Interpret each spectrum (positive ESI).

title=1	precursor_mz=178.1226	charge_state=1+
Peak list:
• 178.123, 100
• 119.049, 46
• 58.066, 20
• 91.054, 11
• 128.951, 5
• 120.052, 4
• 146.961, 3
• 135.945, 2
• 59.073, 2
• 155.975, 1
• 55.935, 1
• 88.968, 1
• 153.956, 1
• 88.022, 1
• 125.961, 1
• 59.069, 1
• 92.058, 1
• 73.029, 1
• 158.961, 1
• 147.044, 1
Likely trimethyl(phenacyl)azanium, C[N+](C)(C)CC(=O)c1ccccc1 (C11H16NO, [M]+). Confidence 0.76. Eluted at 1.7 min.
Structure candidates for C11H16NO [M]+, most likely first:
- 0.76 trimethyl(phenacyl)azanium, C[N+](C)(C)CC(=O)c1ccccc1
- 0.24 not listed
Annotated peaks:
- m/z 178.123 precursor
- m/z 119.049 C8H7O+ from *CC(=O)c1ccccc1
- m/z 91.054 C7H7+
- m/z 58.066 C3H8N+ dimethyliminium

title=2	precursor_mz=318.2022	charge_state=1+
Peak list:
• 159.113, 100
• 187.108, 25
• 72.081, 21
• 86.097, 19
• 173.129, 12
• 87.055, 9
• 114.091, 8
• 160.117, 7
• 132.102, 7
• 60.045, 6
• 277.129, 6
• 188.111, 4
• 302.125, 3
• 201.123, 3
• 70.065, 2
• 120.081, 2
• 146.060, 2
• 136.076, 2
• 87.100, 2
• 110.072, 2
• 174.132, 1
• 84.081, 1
Tentatively Ser-Val-Leu, CC(C)CC(NC(=O)C(NC(=O)C(N)CO)C(C)C)C(=O)O or a related isomer (C14H27N3O5, [M+H]+). Class: Carboxylic acids and derivatives. Confidence 0.52. Eluted at 1.7 min.
Structure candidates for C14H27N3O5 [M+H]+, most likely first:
- 0.20 Ser-Val-Ile, CCC(C)C(NC(=O)C(NC(=O)C(N)CO)C(C)C)C(=O)O
- 0.15 Ser-Val-Leu, CC(C)CC(NC(=O)C(NC(=O)C(N)CO)C(C)C)C(=O)O
- 0.07 Ser-Leu-Val, CC(C)CC(NC(=O)C(N)CO)C(=O)NC(C(=O)O)C(C)C
- 0.58 not listed
Annotated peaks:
- m/z 187.108 C8H15N2O3+
- m/z 173.129 C8H17N2O2+
- m/z 159.113 C7H15N2O2+
- m/z 132.102 C6H14NO2+
- m/z 114.091 C6H12NO+
- m/z 87.055 C3H7N2O+
- m/z 86.097 C5H12N+
- m/z 72.081 C4H10N+
- m/z 60.045 C2H6NO+

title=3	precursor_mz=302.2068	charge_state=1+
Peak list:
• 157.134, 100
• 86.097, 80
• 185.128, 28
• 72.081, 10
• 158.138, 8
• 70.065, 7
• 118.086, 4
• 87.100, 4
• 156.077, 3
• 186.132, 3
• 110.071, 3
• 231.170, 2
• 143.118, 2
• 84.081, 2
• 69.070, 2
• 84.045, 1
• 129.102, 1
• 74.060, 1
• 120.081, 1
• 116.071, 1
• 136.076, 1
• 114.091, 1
Tentatively Ala-Ile-Val, CCC(C)C(NC(=O)C(C)N)C(=O)NC(C(=O)O)C(C)C or a related isomer (C14H27N3O4, [M+H]+). Confidence 0.58. Eluted at 1.7 min.
Structure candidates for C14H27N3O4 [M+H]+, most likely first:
- 0.58 Ala-Ile-Val, CCC(C)C(NC(=O)C(C)N)C(=O)NC(C(=O)O)C(C)C
- 0.06 Ala-Leu-Val, CC(C)CC(NC(=O)C(C)N)C(=O)NC(C(=O)O)C(C)C
- 0.36 not listed
Annotated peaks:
- m/z 185.128 C9H17N2O2+
- m/z 157.134 C8H17N2O+
- m/z 118.086 C5H12NO2+
- m/z 86.097 C5H12N+
- m/z 72.081 C4H10N+
- m/z 70.065 C4H8N+

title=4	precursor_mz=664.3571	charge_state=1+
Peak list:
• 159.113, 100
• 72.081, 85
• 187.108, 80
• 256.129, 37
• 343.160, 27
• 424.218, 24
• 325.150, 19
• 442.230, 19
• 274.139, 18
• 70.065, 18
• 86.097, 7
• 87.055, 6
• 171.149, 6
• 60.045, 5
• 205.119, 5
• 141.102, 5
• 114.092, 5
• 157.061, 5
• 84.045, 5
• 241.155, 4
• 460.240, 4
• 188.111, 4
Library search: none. Formula: undetermined. Fragments with one fitting formula: 159.113 C7H15N2O2+, 87.055 C3H7N2O+, 86.097 C5H12N+, 72.081 C4H10N+, 70.065 C4H8N+, 60.045 C2H6NO+. Eluted at 1.7 min.

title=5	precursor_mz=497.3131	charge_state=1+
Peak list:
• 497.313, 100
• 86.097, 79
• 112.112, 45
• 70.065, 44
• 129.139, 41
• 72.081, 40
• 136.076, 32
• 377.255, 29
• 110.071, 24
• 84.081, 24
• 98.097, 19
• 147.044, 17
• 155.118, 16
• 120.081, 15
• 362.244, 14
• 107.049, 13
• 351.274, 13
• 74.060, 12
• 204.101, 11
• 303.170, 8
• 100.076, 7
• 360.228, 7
Ion C28H41N4O4+, likely [M+H]+ of C28H40N4O4; structure open. A better scan would help confirm this. Confidence 0.85. Eluted at 1.7 min.
Structure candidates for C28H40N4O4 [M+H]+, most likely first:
- 0.16 O=C1CC(c2ccc(O)cc2)NCCCNCCCCN(C(=O)CCc2ccc(O)cc2)CCCN1 (in silico)
- 0.84 not listed
Annotated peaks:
- m/z 497.313 precursor
- m/z 377.255 C20H33N4O3+
- m/z 362.244 C20H32N3O3+
- m/z 360.228 C20H30N3O3+
- m/z 351.274 C19H35N4O2+
- m/z 303.170 C17H23N2O3+
- m/z 204.101 C12H14NO2+
- m/z 155.118 C8H15N2O+
- m/z 147.044 C9H7O2+
- m/z 136.076 C8H10NO+
- m/z 129.139 C7H17N2+
- m/z 120.081 C8H10N+
- m/z 112.112 C7H14N+
- m/z 110.071 C5H8N3+
- m/z 107.049 C7H7O+
- m/z 100.076 C5H10NO+
- m/z 98.097 C6H12N+
- m/z 86.097 C5H12N+
- m/z 84.081 C5H10N+
- m/z 74.060 C3H8NO+
- m/z 72.081 C4H10N+
- m/z 70.065 C4H8N+

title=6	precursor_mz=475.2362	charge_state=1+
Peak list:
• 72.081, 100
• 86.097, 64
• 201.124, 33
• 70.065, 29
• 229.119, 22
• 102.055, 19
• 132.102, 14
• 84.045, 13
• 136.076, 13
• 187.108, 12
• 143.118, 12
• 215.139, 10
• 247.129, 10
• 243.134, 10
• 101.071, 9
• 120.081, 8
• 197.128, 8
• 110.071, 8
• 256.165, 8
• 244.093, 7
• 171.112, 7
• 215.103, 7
Best ion formula, uncertain: C20H35N4O9+. A better scan would help confirm this. Confidence 0.88. Eluted at 1.7 min.
Annotated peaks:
- m/z 256.165 C12H22N3O3+
- m/z 247.129 C10H19N2O5+
- m/z 244.093 C9H14N3O5+
- m/z 243.134 C11H19N2O4+
- m/z 229.119 C10H17N2O4+
- m/z 215.139 C10H19N2O3+
- m/z 215.103 C9H15N2O4+
- m/z 201.124 C9H17N2O3+
- m/z 197.128 C10H17N2O2+
- m/z 187.108 C8H15N2O3+
- m/z 171.112 C8H15N2O2+
- m/z 143.118 C7H15N2O+
- m/z 136.076 C8H10NO+
- m/z 132.102 C6H14NO2+
- m/z 120.081 C8H10N+
- m/z 110.071 C5H8N3+
- m/z 102.055 C4H8NO2+
- m/z 101.071 C4H9N2O+
- m/z 86.097 C5H12N+
- m/z 84.045 C4H6NO+
- m/z 72.081 C4H10N+
- m/z 70.065 C4H8N+

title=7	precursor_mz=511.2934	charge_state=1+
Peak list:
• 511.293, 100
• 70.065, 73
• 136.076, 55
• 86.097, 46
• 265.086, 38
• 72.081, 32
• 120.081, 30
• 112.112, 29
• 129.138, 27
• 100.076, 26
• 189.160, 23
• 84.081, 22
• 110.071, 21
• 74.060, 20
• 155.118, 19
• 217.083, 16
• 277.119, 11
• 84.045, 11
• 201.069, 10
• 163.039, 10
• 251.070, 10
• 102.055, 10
Ion C28H39N4O5+, likely [M+H]+ of C28H38N4O5; structure open. A better scan would help confirm this. Confidence 0.85. Eluted at 1.7 min.
Structure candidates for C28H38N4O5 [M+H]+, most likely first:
- 0.19 NCCCNCCCCNCCCN(C(=O)C=Cc1ccc(O)cc1)C(=O)C=Cc1ccc(O)c(O)c1
- 0.05 O=C1CC(c2ccc(O)cc2)NCCCNCCCCN(C(=O)C=Cc2ccc(O)c(O)c2)CCCN1 (in silico)
- 0.76 not listed
Annotated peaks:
- m/z 511.293 precursor
- m/z 277.119 C14H17N2O4+
- m/z 265.086 C17H13O3+
- m/z 251.070 C16H11O3+
- m/z 217.083 C8H13N2O5+
- m/z 201.069 C16H9+
- m/z 189.160 C9H21N2O2+
- m/z 163.039 C9H7O3+
- m/z 155.118 C8H15N2O+
- m/z 136.076 C8H10NO+
- m/z 129.138 C7H17N2+
- m/z 120.081 C8H10N+
- m/z 112.112 C7H14N+
- m/z 110.071 C5H8N3+
- m/z 102.055 C4H8NO2+
- m/z 100.076 C5H10NO+
- m/z 86.097 C5H12N+
- m/z 84.081 C5H10N+
- m/z 84.045 C4H6NO+
- m/z 74.060 C3H8NO+
- m/z 72.081 C4H10N+
- m/z 70.065 C4H8N+

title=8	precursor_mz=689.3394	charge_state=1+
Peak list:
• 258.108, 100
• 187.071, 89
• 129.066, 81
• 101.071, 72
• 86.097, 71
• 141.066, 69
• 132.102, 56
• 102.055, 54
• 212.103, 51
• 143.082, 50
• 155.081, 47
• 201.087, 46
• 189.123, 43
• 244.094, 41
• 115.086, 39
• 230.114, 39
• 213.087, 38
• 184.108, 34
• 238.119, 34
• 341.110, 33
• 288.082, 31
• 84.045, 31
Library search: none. Formula: undetermined. Fragments with one fitting formula: 155.081 C7H11N2O2+, 143.082 C6H11N2O2+, 141.066 C6H9N2O2+, 129.066 C5H9N2O2+, 115.086 C5H11N2O+, 102.055 C4H8NO2+, 101.071 C4H9N2O+, 86.097 C5H12N+, 84.045 C4H6NO+. Eluted at 1.8 min.

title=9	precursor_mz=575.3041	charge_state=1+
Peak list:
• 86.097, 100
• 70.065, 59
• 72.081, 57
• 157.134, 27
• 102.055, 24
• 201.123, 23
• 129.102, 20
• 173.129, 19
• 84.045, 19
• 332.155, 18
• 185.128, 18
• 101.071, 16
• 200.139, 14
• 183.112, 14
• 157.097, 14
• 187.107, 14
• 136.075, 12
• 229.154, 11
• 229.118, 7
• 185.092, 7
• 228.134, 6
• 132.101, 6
Ion C24H43N6O10+, likely [M+H]+ of C24H42N6O10; structure open. A better scan would help confirm this. Confidence 0.82. Eluted at 1.8 min.
Annotated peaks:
- m/z 229.154 C11H21N2O3+
- m/z 229.118 C10H17N2O4+
- m/z 228.134 C10H18N3O3+
- m/z 201.123 C9H17N2O3+
- m/z 200.139 C9H18N3O2+
- m/z 187.107 C8H15N2O3+
- m/z 185.128 C9H17N2O2+
- m/z 185.092 C8H13N2O3+
- m/z 183.112 C9H15N2O2+
- m/z 173.129 C8H17N2O2+
- m/z 157.134 C8H17N2O+
- m/z 157.097 C7H13N2O2+
- m/z 136.075 C8H10NO+
- m/z 132.101 C6H14NO2+
- m/z 129.102 C6H13N2O+
- m/z 102.055 C4H8NO2+
- m/z 101.071 C4H9N2O+
- m/z 86.097 C5H12N+
- m/z 84.045 C4H6NO+
- m/z 72.081 C4H10N+
- m/z 70.065 C4H8N+

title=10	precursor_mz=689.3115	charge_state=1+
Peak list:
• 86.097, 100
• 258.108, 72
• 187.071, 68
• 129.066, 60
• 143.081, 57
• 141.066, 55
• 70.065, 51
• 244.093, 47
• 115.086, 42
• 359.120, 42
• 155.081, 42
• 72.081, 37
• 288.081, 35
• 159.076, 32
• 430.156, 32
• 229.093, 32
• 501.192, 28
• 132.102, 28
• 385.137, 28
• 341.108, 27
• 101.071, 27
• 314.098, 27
Ion C27H45N8O13+, likely [M+H]+ of C27H44N8O13; structure open. Confidence 0.87. Eluted at 1.8 min.
Annotated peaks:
- m/z 187.071 C7H11N2O4+
- m/z 159.076 C6H11N2O3+
- m/z 155.081 C7H11N2O2+
- m/z 143.081 C6H11N2O2+
- m/z 141.066 C6H9N2O2+
- m/z 132.102 C6H14NO2+
- m/z 129.066 C5H9N2O2+
- m/z 115.086 C5H11N2O+
- m/z 101.071 C4H9N2O+
- m/z 86.097 C5H12N+
- m/z 72.081 C4H10N+
- m/z 70.065 C4H8N+

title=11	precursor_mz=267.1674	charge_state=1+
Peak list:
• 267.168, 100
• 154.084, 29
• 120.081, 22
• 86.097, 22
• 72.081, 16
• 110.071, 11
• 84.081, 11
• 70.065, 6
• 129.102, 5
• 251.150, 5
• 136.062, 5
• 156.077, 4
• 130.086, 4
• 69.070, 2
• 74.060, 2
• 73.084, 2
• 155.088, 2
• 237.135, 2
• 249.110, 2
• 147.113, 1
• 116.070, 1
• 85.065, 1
Tentatively Leucylleucine, CC(C)CC(N)C(=O)NC(CC(C)C)C(=O)O or a related isomer (C12H24N2O3, [M+Na]+). Class: Carboxylic acids and derivatives. Confidence 0.58. Eluted at 1.8 min.
Structure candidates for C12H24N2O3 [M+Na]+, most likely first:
- 0.06 Isoleucylisoleucine, CCC(C)C(N)C(=O)NC(C(=O)O)C(C)CC
- 0.04 H-Ile-Leu-OH, CCC(C)C(N)C(=O)NC(CC(C)C)C(=O)O
- 0.04 Leucylleucine, CC(C)CC(N)C(=O)NC(CC(C)C)C(=O)O
- 0.86 not listed
Annotated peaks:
- m/z 267.168 precursor
- m/z 154.084 C6H13NNaO2+
- m/z 147.113 C6H15N2O2+
- m/z 130.086 C6H12NO2+
- m/z 129.102 C6H13N2O+
- m/z 120.081 C8H10N+
- m/z 116.070 C5H10NO2+
- m/z 86.097 C5H12N+
- m/z 85.065 C5H9O+
- m/z 84.081 C5H10N+
- m/z 74.060 C3H8NO+
- m/z 72.081 C4H10N+
- m/z 70.065 C4H8N+
- m/z 69.070 C5H9+

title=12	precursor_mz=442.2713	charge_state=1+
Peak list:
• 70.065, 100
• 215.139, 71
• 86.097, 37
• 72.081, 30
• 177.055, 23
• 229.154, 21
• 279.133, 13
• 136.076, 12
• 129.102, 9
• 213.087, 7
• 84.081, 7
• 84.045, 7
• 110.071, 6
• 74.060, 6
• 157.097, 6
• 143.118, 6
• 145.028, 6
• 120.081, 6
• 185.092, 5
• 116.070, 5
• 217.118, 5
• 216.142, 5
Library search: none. Formula: undetermined. Fragments with one fitting formula: 143.118 C7H15N2O+, 136.076 C8H10NO+, 120.081 C8H10N+, 116.070 C5H10NO2+, 86.097 C5H12N+, 84.081 C5H10N+, 84.045 C4H6NO+, 74.060 C3H8NO+, 72.081 C4H10N+, 70.065 C4H8N+. Eluted at 1.8 min.

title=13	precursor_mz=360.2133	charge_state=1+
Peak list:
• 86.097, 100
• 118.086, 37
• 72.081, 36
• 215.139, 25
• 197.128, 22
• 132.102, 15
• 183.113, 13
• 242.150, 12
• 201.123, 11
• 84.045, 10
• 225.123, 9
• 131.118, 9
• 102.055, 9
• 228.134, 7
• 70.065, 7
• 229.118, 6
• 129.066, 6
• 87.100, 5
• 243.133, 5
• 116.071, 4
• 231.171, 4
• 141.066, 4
Tentatively Glu-Ile-Val, CCC(C)C(NC(=O)C(N)CCC(=O)O)C(=O)NC(C(=O)O)C(C)C or a related isomer (C16H29N3O6, [M+H]+). Class: Polypeptides. Confidence 0.51. Eluted at 1.8 min.
Structure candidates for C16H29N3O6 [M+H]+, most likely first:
- 0.34 Glu-Ile-Val, CCC(C)C(NC(=O)C(N)CCC(=O)O)C(=O)NC(C(=O)O)C(C)C
- 0.09 Glu-Leu-Val, CC(C)CC(NC(=O)C(N)CCC(=O)O)C(=O)NC(C(=O)O)C(C)C
- 0.57 not listed
Annotated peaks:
- m/z 243.133 C11H19N2O4+
- m/z 242.150 C11H20N3O3+
- m/z 229.118 C10H17N2O4+
- m/z 228.134 C10H18N3O3+
- m/z 225.123 C11H17N2O3+
- m/z 215.139 C10H19N2O3+
- m/z 201.123 C9H17N2O3+
- m/z 197.128 C10H17N2O2+
- m/z 183.113 C9H15N2O2+
- m/z 132.102 C6H14NO2+
- m/z 131.118 C6H15N2O+
- m/z 129.066 C5H9N2O2+
- m/z 118.086 C5H12NO2+
- m/z 116.071 C5H10NO2+
- m/z 102.055 C4H8NO2+
- m/z 86.097 C5H12N+
- m/z 84.045 C4H6NO+
- m/z 72.081 C4H10N+
- m/z 70.065 C4H8N+

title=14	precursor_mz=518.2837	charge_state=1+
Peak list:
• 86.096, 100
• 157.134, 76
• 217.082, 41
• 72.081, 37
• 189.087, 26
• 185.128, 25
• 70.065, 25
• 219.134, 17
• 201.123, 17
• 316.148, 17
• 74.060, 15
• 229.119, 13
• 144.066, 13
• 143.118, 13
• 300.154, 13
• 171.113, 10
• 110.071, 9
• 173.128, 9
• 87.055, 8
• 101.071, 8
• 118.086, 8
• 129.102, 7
Ion C22H40N5O9+, likely [M+H]+ of C22H39N5O9; structure open. A better scan would help confirm this. Confidence 0.77. Eluted at 1.8 min.
Annotated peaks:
- m/z 300.154 C13H22N3O5+
- m/z 229.119 C10H17N2O4+
- m/z 219.134 C9H19N2O4+
- m/z 217.082 C8H13N2O5+
- m/z 201.123 C9H17N2O3+
- m/z 189.087 C7H13N2O4+
- m/z 185.128 C9H17N2O2+
- m/z 173.128 C8H17N2O2+
- m/z 171.113 C8H15N2O2+
- m/z 157.134 C8H17N2O+
- m/z 144.066 C6H10NO3+
- m/z 143.118 C7H15N2O+
- m/z 129.102 C6H13N2O+
- m/z 118.086 C5H12NO2+
- m/z 110.071 C5H8N3+
- m/z 101.071 C4H9N2O+
- m/z 87.055 C3H7N2O+
- m/z 86.096 C5H12N+
- m/z 74.060 C3H8NO+
- m/z 72.081 C4H10N+
- m/z 70.065 C4H8N+

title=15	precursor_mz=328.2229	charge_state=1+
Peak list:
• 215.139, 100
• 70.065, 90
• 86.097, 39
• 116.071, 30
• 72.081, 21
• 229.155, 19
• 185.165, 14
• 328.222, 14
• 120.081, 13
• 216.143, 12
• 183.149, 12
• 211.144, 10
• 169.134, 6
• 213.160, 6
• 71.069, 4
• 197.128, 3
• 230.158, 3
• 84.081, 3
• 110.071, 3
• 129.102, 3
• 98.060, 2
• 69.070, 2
Tentatively CCC(C)C(NC(=O)C1CCCN1C(=O)C(N)C(C)C)C(=O)O or a related isomer (C16H29N3O4, [M+H]+). Class: Carboxylic acids and derivatives. Confidence 0.52. Eluted at 1.8 min.
Structure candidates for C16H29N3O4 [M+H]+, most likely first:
- 0.28 Ile-Pro-Val, CCC(C)C(N)C(=O)N1CCCC1C(=O)NC(C(=O)O)C(C)C
- 0.10 Leu-Pro-Val, CC(C)CC(N)C(=O)N1CCCC1C(=O)NC(C(=O)O)C(C)C
- 0.03 CCC(C)C(NC(=O)C1CCCN1C(=O)C(N)C(C)C)C(=O)O
- 0.59 not listed
Annotated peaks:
- m/z 328.222 precursor
- m/z 229.155 C11H21N2O3+
- m/z 215.139 C10H19N2O3+
- m/z 213.160 C11H21N2O2+
- m/z 211.144 C11H19N2O2+
- m/z 185.165 C10H21N2O+
- m/z 183.149 C10H19N2O+
- m/z 169.134 C9H17N2O+
- m/z 120.081 C8H10N+
- m/z 116.071 C5H10NO2+
- m/z 86.097 C5H12N+
- m/z 72.081 C4H10N+
- m/z 70.065 C4H8N+

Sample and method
Source: Mus musculus
Mass spectrometer: Q Exactive
Strain: C57BL/6N
Method: C18 UHPLC, Q Exactive, positive mode
Material: feces
Dataset: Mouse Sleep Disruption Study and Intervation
Keywords: Sleep Disruption
Repository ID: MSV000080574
